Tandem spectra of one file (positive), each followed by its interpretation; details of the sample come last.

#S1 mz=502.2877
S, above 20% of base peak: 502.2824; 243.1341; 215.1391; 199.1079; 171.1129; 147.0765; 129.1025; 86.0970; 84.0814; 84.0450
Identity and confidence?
Tentative composition C22H40N5O8+. Confidence 0.60. Eluted at 192 s.
Annotated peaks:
  84.0450 = C4H6NO+
  84.0814 = C5H10N+
  86.0970 = C5H12N+
  129.1025 = C6H13N2O+
  147.0765 = C5H11N2O3+
  171.1129 = C8H15N2O2+
  199.1079 = C9H15N2O3+
  215.1391 = C10H19N2O3+
  243.1341 = C11H19N2O4+
  502.2824 = precursor

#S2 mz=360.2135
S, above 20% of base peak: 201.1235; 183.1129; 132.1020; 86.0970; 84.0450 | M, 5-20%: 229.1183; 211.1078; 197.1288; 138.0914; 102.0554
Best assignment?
[M+H]+ of C16H29N3O6; a weak lead is Glu-Leu-Val, CC(C)CC(NC(=O)C(N)CCC(=O)O)C(=O)NC(C(=O)O)C(C)C or something close to it. Confidence 0.51. Eluted at 189 s.
Annotated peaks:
  84.0450 = C4H6NO+
  86.0970 = C5H12N+
  102.0554 = C4H8NO2+
  132.1020 = C6H14NO2+
  138.0914 = C8H12NO+
  183.1129 = C9H15N2O2+
  197.1288 = C10H17N2O2+
  201.1235 = C9H17N2O3+
  211.1078 = C10H15N2O3+
  229.1183 = C10H17N2O4+

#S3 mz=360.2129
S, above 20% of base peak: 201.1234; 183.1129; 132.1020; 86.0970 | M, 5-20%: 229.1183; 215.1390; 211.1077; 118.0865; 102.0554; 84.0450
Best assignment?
[M+H]+ of C16H29N3O6; a weak lead is Glu-Val-Leu, CC(C)CC(NC(=O)C(NC(=O)C(N)CCC(=O)O)C(C)C)C(=O)O or something close to it. Confidence 0.50. Eluted at 195 s.
Annotated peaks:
  84.0450 = C4H6NO+
  86.0970 = C5H12N+
  102.0554 = C4H8NO2+
  118.0865 = C5H12NO2+
  132.1020 = C6H14NO2+
  183.1129 = C9H15N2O2+
  201.1234 = C9H17N2O3+
  211.1077 = C10H15N2O3+
  215.1390 = C10H19N2O3+
  229.1183 = C10H17N2O4+

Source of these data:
Study organism: Lingulodinium
Mass spectrometer: Q Exactive
Study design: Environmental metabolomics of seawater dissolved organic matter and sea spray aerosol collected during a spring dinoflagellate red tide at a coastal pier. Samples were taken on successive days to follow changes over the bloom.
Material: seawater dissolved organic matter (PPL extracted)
Setting: coastal pier, red tide bloom
Method: positive mode
Dataset: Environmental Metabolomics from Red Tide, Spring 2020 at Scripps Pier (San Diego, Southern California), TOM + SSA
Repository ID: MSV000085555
